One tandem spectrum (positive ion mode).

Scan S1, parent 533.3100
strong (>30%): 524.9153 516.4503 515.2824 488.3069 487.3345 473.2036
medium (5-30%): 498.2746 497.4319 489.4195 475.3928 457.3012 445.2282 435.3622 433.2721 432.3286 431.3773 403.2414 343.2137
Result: Tentative composition C30H45O8+. Some main peaks are unassigned, so the spectrum may be mixed. Observed at 315 s.

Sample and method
Sample origin: Homo sapiens
Mass spectrometer: LTQ Orbitrap Velos
Preparation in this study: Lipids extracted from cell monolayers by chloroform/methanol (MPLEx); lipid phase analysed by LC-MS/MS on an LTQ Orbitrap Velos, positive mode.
Material: hepatocarcinoma cell line cells
Treatment: Ebola virus infection
Extract: chloroform/methanol lipid phase (MPLEx)
Method: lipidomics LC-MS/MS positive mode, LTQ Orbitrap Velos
Time: 48 h
Study: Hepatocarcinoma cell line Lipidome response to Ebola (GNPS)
